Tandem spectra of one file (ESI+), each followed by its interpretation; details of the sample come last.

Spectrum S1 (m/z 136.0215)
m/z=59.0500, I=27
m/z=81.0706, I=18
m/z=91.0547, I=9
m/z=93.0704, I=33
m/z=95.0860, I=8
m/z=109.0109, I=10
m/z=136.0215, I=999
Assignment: Tentative composition C7H6NS+. The call may need more than this one scan. Elutes at 17.8 min. CE 35.

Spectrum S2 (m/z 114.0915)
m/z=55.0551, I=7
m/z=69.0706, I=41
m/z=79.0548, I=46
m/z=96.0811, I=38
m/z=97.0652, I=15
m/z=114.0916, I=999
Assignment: Likely Caprolactam, OC1=NCCCCC1 or a close isomer (C6H11NO, [M+H]+). Estimated probability 0.74. Elutes at 18.1 min. CE 35.
Structure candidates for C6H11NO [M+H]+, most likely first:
- Caprolactam, OC1=NCCCCC1, p=18%
- Cyclohexanone oxime, ON=C1CCCCC1, p=7%
- none of these, p=75%
Peak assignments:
- 55.0551: C4H7+ (C2H5NO lost)
- 69.0706: C5H9+ (CH3NO lost)
- 79.0548: C6H7+ (H2O + NH3 lost)
- 96.0811: C6H10N+ (H2O lost)
- 97.0652: C6H9O+ (NH3 lost)
- 114.0916: precursor

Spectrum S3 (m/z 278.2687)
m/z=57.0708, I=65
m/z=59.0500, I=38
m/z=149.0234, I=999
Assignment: The ion is C15H36NO3+. Another ion of the same compound would help confirm this. Elutes at 18.2 min. CE 35.

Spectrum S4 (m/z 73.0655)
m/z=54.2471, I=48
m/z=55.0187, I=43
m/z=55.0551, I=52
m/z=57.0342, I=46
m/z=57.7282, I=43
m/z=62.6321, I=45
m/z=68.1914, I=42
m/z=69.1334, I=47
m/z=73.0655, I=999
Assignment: Tentative composition C4H9O+. Elutes at 18.3 min. CE 35.

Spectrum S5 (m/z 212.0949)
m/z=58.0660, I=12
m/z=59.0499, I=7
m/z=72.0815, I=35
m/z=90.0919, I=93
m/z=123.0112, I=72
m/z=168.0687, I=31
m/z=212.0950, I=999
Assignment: The ion is C7H18NO4S+. Likely class: Organic sulfonic acids and derivatives. Estimated probability 1.00. Elutes at 18.3 min. CE 35.
Structure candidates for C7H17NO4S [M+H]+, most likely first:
- C[N+](C)(CCO)CCCS(=O)(=O)[O-], p=30%
- none of these, p=70%
Peak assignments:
- 58.0660: C3H8N+
- 59.0499: C3H7O+
- 72.0815: C4H10N+
- 90.0919: C4H12NO+
- 123.0112: C3H7O3S+ (C4H11NO lost)
- 168.0687: C5H14NO3S+ (C2H4O lost)
- 212.0950: precursor

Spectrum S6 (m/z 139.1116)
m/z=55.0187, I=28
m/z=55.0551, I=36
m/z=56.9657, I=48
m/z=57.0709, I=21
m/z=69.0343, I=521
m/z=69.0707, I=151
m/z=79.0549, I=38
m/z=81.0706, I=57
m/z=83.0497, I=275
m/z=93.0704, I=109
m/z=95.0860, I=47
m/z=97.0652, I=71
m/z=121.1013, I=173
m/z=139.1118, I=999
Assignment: [M+H]+ of C9H14O; best candidate, uncertain: Isophorone, CC1=CC(=O)CC(C)(C)C1. Likely class: Organooxygen compounds. Estimated probability 0.51. Elutes at 18.4 min. CE 35.
Structure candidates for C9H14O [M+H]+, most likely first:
- Isophorone, CC1=CC(=O)CC(C)(C)C1, p=51%
- 4-ethyl-3,4-dimethylcyclopent-2-en-1-one, CCC1(C)CC(=O)C=C1C, p=8%
- 2-ethylidene-4,4-dimethylcyclopentan-1-one, CC=C1CC(C)(C)CC1=O, p=5%
- 5-ethyl-3-methylcyclohex-2-en-1-one, CCC1CC(=O)C=C(C)C1, p=4%
- 3,6-dimethylcyclohept-2-en-1-one, CC1=CC(=O)CC(C)CC1, p=4%
- none of these, p=28%
Peak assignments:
- 55.0187: C3H3O+ (C6H12 lost)
- 55.0551: C4H7+ (C5H8O lost)
- 69.0343: C4H5O+ (C5H10 lost)
- 69.0707: C5H9+ (C4H6O lost)
- 79.0549: C6H7+ (C3H8O lost)
- 81.0706: C6H9+ (C3H6O lost)
- 83.0497: C5H7O+ (C4H8 lost)
- 93.0704: C7H9+ (C2H6O lost)
- 95.0860: C7H11+ (C2H4O lost)
- 97.0652: C6H9O+ (C3H6 lost)
- 121.1013: C9H13+ (H2O lost)
- 139.1118: precursor

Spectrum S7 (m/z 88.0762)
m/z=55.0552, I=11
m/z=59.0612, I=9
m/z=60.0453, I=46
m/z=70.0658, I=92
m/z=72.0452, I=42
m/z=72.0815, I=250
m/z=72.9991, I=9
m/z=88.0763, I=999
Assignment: Neutral losses: H2O to 70.0658, C2H4 to 60.0453. Formula: undetermined. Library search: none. Elutes at 18.4 min. CE 35.

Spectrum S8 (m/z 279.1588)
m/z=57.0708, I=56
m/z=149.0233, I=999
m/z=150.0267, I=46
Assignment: [M+H]+ of C16H22O4; a weak lead is Dibutyl phthalate, CCCCOC(=O)c1ccccc1C(=O)OCCCC or something close to it. Likely class: Benzene and substituted derivatives. Estimated probability 0.55. Elutes at 18.4 min. CE 35.
Structure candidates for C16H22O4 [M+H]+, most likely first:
- Dibutyl phthalate, CCCCOC(=O)c1ccccc1C(=O)OCCCC, p=55%
- Diisobutyl phthalate, CC(C)COC(=O)c1ccccc1C(=O)OCC(C)C, p=11%
- none of these, p=34%
Peak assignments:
- 57.0708: C4H9+
- 149.0233: C8H5O3+

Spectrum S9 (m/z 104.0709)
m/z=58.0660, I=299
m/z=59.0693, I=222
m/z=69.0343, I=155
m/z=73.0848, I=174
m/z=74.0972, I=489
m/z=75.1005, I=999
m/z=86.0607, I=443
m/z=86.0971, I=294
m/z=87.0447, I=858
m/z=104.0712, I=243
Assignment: C4H10NO2+; most likely C4H9NO2 as [M+H]+. No structure assigned. Elutes at 18.6 min. CE 35.

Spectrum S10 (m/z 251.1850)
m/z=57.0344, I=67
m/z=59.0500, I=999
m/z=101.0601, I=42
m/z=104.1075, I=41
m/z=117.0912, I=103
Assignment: [M+H]+ of C12H26O5; a weak lead is Tetrapropylene glycol, CC(O)COC(C)COC(C)COC(C)CO or something close to it. Estimated probability 0.51. Elutes at 18.6 min. CE 35.
Structure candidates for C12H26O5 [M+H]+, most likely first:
- Tetrapropylene glycol, CC(O)COC(C)COC(C)COC(C)CO, p=32%
- CC(O)COCC(C)OC(C)COCC(C)O, p=7%
- 1-[2-[2-(2-hydroxypropoxy)propoxy]propoxy]propan-2-ol, CC(O)COCC(C)OCC(C)OCC(C)O, p=6%
- 3-[3-[3-(3-hydroxypropoxy)propoxy]propoxy]propan-1-ol, OCCCOCCCOCCCOCCCO, p=4%
- none of these, p=51%
Peak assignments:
- 57.0344: C3H5O+
- 59.0500: C3H7O+
- 101.0601: C5H9O2+
- 117.0912: C6H13O2+

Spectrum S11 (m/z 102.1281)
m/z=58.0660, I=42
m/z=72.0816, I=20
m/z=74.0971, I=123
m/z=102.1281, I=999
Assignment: Likely Triethylamine, CCN(CC)CC (C6H15N, [M+H]+). Likely class: Organonitrogen compounds. Estimated probability 0.77. Elutes at 18.6 min. CE 35.
Structure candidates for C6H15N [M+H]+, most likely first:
- Triethylamine, CCN(CC)CC, p=77%
- none of these, p=23%
Peak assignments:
- 58.0660: C3H8N+ (C3H8 lost)
- 72.0816: C4H10N+ (C2H6 lost)
- 74.0971: C4H12N+ (C2H4 lost)
- 102.1281: precursor

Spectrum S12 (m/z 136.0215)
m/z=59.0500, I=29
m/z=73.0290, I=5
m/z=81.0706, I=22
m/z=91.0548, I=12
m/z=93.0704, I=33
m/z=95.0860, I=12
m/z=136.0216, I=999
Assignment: Fragments with one fitting formula: 73.0290 C3H5O2+. Formula: undetermined. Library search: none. Elutes at 18.7 min. CE 35.

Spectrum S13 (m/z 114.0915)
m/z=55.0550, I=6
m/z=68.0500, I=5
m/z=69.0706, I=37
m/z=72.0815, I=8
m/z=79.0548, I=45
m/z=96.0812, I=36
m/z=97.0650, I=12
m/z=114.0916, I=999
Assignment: Likely Caprolactam, OC1=NCCCCC1 (C6H11NO, [M+H]+). Estimated probability 0.72. Elutes at 18.8 min. CE 35.
Structure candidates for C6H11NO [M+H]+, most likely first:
- Caprolactam, OC1=NCCCCC1, p=72%
- none of these, p=28%
Peak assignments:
- 55.0550: C4H7+ (C2H5NO lost)
- 68.0500: C4H6N+ (C2H6O lost)
- 69.0706: C5H9+ (CH3NO lost)
- 72.0815: C4H10N+ (C2H2O lost)
- 79.0548: C6H7+ (H2O + NH3 lost)
- 96.0812: C6H10N+ (H2O lost)
- 97.0650: C6H9O+ (NH3 lost)
- 114.0916: precursor

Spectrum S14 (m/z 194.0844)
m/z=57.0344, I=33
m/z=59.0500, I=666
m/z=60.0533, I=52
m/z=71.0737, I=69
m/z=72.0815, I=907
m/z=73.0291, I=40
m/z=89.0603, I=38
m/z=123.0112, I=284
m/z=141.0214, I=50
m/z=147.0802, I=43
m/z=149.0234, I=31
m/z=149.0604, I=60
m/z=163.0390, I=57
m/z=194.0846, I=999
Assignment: Tentative composition C7H16NO3S+. Estimated probability 0.88. Elutes at 18.8 min. CE 35.
Structure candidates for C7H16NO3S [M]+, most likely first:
- C=C[N+](C)(C)CCCS(=O)(=O)O (in silico), p=8%
- CC=[N+](CC)CCCS(=O)(=O)O (in silico), p=3%
- none of these, p=89%
Peak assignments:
- 59.0500: C3H7O+
- 72.0815: C4H10N+
- 73.0291: C3H5O2+
- 89.0603: C4H9O2+
- 123.0112: C3H7O3S+ (C4H9N lost)
- 194.0846: precursor

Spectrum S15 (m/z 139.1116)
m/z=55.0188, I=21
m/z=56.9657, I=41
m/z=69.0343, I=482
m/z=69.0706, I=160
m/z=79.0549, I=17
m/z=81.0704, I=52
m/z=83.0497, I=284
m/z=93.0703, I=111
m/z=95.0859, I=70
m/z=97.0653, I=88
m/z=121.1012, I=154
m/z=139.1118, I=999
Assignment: [M+H]+ of C9H14O; best candidate, uncertain: Isophorone, CC1=CC(=O)CC(C)(C)C1. Estimated probability 0.50. Elutes at 18.9 min. CE 35.
Structure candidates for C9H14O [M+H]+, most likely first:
- Isophorone, CC1=CC(=O)CC(C)(C)C1, p=50%
- 4-ethyl-3,4-dimethylcyclopent-2-en-1-one, CCC1(C)CC(=O)C=C1C, p=8%
- 2-ethylidene-4,4-dimethylcyclopentan-1-one, CC=C1CC(C)(C)CC1=O, p=5%
- 5-ethyl-3-methylcyclohex-2-en-1-one, CCC1CC(=O)C=C(C)C1, p=4%
- 3,6-dimethylcyclohept-2-en-1-one, CC1=CC(=O)CC(C)CC1, p=4%
- none of these, p=29%
Peak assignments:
- 55.0188: C3H3O+ (C6H12 lost)
- 69.0343: C4H5O+ (C5H10 lost)
- 69.0706: C5H9+ (C4H6O lost)
- 81.0704: C6H9+ (C3H6O lost)
- 83.0497: C5H7O+ (C4H8 lost)
- 93.0703: C7H9+ (C2H6O lost)
- 95.0859: C7H11+ (C2H4O lost)
- 97.0653: C6H9O+ (C3H6 lost)
- 121.1012: C9H13+ (H2O lost)
- 139.1118: precursor

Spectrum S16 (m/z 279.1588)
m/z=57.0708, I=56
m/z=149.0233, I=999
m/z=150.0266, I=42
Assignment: [M+H]+ of C16H22O4; a weak lead is Dibutyl phthalate, CCCCOC(=O)c1ccccc1C(=O)OCCCC or something close to it. Likely class: Benzene and substituted derivatives. Estimated probability 0.55. Elutes at 18.9 min. CE 35.
Structure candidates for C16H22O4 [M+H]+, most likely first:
- Dibutyl phthalate, CCCCOC(=O)c1ccccc1C(=O)OCCCC, p=55%
- Diisobutyl phthalate, CC(C)COC(=O)c1ccccc1C(=O)OCC(C)C, p=11%
- none of these, p=34%
Peak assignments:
- 57.0708: C4H9+
- 149.0233: C8H5O3+

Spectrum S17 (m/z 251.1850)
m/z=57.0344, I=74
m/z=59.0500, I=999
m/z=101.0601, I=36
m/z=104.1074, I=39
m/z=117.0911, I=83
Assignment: [M+H]+ of C12H26O5; a weak lead is Tetrapropylene glycol, CC(O)COC(C)COC(C)COC(C)CO or something close to it. Likely class: Organooxygen compounds. Estimated probability 0.51. Elutes at 18.9 min. CE 35.
Structure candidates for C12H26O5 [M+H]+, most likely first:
- Tetrapropylene glycol, CC(O)COC(C)COC(C)COC(C)CO, p=33%
- CC(O)COCC(C)OC(C)COCC(C)O, p=7%
- 1-[2-[2-(2-hydroxypropoxy)propoxy]propoxy]propan-2-ol, CC(O)COCC(C)OCC(C)OCC(C)O, p=6%
- 3-[3-[3-(3-hydroxypropoxy)propoxy]propoxy]propan-1-ol, OCCCOCCCOCCCOCCCO, p=4%
- none of these, p=50%
Peak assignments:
- 57.0344: C3H5O+
- 59.0500: C3H7O+
- 117.0911: C6H13O2+

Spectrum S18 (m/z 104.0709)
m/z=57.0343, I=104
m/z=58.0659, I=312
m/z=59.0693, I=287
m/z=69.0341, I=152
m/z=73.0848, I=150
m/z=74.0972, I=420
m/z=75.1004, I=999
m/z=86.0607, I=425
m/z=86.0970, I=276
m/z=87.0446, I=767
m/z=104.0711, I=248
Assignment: C4H10NO2+; most likely C4H9NO2 as [M+H]+. No structure assigned. Elutes at 19.1 min. CE 35.

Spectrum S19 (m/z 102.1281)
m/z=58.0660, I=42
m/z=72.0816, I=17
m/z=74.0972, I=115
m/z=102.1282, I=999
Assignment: Likely Triethylamine, CCN(CC)CC (C6H15N, [M+H]+). Likely class: Organonitrogen compounds. Estimated probability 0.77. Elutes at 19.1 min. CE 35.
Structure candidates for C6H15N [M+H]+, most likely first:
- Triethylamine, CCN(CC)CC, p=77%
- none of these, p=23%
Peak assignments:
- 58.0660: C3H8N+ (C3H8 lost)
- 72.0816: C4H10N+ (C2H6 lost)
- 74.0972: C4H12N+ (C2H4 lost)
- 102.1282: precursor

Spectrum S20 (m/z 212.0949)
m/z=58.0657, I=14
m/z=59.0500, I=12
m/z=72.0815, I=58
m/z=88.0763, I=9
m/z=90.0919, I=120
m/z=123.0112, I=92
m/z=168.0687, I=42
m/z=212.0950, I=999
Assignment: The ion is C7H18NO4S+. Estimated probability 1.00. Elutes at 19.3 min. CE 35.
Structure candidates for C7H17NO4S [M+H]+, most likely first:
- C[N+](C)(CCO)CCCS(=O)(=O)[O-], p=30%
- none of these, p=70%
Peak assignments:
- 58.0657: C3H8N+
- 59.0500: C3H7O+
- 72.0815: C4H10N+
- 88.0763: C4H10NO+
- 90.0919: C4H12NO+
- 123.0112: C3H7O3S+ (C4H11NO lost)
- 168.0687: C5H14NO3S+ (C2H4O lost)
- 212.0950: precursor

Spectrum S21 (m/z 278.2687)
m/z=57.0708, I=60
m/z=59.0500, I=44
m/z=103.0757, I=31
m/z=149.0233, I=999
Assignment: The ion is C15H36NO3+. Another ion of the same compound would help confirm this. Elutes at 19.4 min. CE 35.

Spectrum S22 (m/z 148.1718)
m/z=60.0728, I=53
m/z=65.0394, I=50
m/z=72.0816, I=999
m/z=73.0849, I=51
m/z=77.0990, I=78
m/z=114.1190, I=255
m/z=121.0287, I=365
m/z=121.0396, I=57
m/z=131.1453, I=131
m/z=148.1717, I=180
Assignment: Likely spermidine, NCCCCNCCCN (C7H19N3, [M+H]+). Likely class: Organonitrogen compounds. The selected precursor is its M+2 isotope peak. Estimated probability 0.85. Elutes at 19.5 min. CE 35.

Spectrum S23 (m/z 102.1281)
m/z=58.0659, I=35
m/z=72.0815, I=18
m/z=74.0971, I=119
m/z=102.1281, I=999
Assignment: Likely Triethylamine, CCN(CC)CC (C6H15N, [M+H]+). Likely class: Organonitrogen compounds. Estimated probability 0.77. Elutes at 19.6 min. CE 35.
Structure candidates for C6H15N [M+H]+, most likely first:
- Triethylamine, CCN(CC)CC, p=77%
- none of these, p=23%
Peak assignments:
- 58.0659: C3H8N+ (C3H8 lost)
- 72.0815: C4H10N+ (C2H6 lost)
- 74.0971: C4H12N+ (C2H4 lost)
- 102.1281: precursor

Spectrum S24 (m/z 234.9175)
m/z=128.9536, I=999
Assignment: Likely inorganic or metal-containing ion. Estimated probability 0.80. Elutes at 19.6 min. CE 35.

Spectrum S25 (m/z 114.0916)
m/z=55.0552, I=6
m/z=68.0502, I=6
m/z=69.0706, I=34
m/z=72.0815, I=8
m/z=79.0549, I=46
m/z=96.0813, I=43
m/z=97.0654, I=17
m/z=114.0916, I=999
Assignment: Likely Caprolactam, OC1=NCCCCC1 (C6H11NO, [M+H]+). Estimated probability 0.72. Elutes at 19.7 min. CE 35.
Structure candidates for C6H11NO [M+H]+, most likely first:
- Caprolactam, OC1=NCCCCC1, p=72%
- none of these, p=28%
Peak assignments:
- 55.0552: C4H7+ (C2H5NO lost)
- 68.0502: C4H6N+ (C2H6O lost)
- 69.0706: C5H9+ (CH3NO lost)
- 72.0815: C4H10N+ (C2H2O lost)
- 79.0549: C6H7+ (H2O + NH3 lost)
- 96.0813: C6H10N+ (H2O lost)
- 97.0654: C6H9O+ (NH3 lost)
- 114.0916: precursor

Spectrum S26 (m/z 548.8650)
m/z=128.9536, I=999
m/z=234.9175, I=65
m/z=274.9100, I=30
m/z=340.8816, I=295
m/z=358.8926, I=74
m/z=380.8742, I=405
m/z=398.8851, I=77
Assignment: Likely inorganic or metal-containing ion. Estimated probability 0.80. Elutes at 19.9 min. CE 35.

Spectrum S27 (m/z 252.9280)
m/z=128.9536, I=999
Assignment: Likely inorganic or metal-containing ion. Estimated probability 0.80. Elutes at 19.9 min. CE 35.

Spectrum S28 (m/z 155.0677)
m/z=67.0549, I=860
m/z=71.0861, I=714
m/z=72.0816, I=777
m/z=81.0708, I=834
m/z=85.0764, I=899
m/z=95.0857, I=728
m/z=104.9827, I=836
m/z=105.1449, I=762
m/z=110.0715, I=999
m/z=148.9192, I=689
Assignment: The ion is C6H12NaO3+. Another ion of the same compound would help confirm this. Some main peaks are unassigned, so the spectrum may be mixed. Elutes at 19.9 min. CE 35.

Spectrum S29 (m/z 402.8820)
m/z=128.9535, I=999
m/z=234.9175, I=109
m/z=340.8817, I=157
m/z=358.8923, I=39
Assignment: Likely inorganic or metal-containing ion. Estimated probability 0.80. Elutes at 20.0 min. CE 35.

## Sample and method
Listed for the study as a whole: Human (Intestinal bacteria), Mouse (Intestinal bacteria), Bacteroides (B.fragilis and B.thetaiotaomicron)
Mass spectrometer: Thermo Q-Exactive HF
Method: HILIC-HRMS
Treatment: 13C-labelled inulin tracer
Time: 24 h
Material: microbial cells
Run details: sample source: Human feces
Title: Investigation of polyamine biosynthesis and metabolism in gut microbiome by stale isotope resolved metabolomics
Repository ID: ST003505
